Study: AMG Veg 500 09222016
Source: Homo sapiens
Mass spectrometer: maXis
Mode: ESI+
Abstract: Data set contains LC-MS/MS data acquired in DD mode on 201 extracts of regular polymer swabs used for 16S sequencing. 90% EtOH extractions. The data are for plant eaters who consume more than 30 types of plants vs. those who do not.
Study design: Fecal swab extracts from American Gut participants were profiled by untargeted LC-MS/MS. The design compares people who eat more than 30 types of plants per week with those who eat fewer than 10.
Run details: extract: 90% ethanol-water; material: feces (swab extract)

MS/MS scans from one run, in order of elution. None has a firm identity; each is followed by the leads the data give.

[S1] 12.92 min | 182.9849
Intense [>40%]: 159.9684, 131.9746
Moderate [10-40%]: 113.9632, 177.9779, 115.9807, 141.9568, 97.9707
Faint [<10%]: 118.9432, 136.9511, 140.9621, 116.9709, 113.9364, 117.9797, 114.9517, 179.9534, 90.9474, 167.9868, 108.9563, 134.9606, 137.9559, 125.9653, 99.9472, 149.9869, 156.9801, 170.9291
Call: Reads as inorganic or metal-containing ion. Confidence 0.80.

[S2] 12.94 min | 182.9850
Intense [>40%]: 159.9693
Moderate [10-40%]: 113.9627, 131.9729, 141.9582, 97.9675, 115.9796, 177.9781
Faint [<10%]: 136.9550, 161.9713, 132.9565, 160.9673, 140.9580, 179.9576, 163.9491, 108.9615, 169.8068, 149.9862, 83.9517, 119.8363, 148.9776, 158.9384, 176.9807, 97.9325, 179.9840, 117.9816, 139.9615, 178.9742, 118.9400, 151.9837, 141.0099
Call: Reads as inorganic or metal-containing ion. Confidence 0.80.

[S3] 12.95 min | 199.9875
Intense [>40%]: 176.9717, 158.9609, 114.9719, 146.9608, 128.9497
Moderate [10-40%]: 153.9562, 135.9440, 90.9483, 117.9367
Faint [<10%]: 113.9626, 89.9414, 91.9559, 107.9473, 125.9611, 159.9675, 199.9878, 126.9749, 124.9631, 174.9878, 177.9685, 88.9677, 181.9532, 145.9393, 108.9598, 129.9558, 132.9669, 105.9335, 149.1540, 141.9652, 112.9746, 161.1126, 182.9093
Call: Reads as inorganic or metal-containing ion. Confidence 0.80.

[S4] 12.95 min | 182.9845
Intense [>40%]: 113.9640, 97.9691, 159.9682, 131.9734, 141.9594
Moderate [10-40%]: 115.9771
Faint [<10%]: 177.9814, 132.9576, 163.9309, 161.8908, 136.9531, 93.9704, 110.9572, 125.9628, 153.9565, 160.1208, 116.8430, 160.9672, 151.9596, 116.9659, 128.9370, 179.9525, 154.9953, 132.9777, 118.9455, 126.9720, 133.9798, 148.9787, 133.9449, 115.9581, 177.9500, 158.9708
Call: Reads as inorganic or metal-containing ion. Confidence 0.80.

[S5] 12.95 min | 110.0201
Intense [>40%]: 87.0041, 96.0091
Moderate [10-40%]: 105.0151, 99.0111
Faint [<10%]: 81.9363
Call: Likely magnesium adduct ion: MgC2H4N3O+. This scan alone may not settle the call. Confidence 0.90.

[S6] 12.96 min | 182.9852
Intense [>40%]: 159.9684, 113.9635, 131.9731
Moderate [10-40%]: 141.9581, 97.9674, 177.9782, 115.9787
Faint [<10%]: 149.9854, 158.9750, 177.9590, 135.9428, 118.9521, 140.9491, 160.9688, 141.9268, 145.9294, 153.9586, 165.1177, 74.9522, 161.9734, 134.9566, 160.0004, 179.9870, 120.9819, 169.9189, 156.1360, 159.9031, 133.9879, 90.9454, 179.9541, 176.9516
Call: Reads as inorganic or metal-containing ion. Confidence 0.80.

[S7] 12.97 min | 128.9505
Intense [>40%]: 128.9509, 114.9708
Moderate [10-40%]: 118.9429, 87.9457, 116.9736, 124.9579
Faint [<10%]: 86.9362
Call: Reads as inorganic or metal-containing ion. Confidence 0.80.

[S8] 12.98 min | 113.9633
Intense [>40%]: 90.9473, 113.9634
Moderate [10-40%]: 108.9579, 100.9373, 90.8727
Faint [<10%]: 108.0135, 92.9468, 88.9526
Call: Reads as inorganic or metal-containing ion. Confidence 0.80.

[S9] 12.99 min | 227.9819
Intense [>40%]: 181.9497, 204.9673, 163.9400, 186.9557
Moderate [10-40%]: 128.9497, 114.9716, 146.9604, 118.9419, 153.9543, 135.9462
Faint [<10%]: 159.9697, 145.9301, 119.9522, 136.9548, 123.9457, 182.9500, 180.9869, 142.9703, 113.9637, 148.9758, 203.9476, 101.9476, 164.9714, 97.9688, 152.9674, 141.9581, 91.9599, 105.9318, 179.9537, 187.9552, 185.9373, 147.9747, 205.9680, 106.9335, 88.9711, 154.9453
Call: Reads as inorganic or metal-containing ion. Confidence 0.80.

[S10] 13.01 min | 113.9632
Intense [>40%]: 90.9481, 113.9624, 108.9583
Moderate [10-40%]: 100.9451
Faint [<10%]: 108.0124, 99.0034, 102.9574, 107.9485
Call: Reads as inorganic or metal-containing ion. Confidence 0.80.

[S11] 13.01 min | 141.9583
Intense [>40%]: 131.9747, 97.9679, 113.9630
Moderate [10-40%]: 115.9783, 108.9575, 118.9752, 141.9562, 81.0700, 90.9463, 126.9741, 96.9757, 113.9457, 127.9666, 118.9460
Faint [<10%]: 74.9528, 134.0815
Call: Reads as inorganic or metal-containing ion. Confidence 0.80.
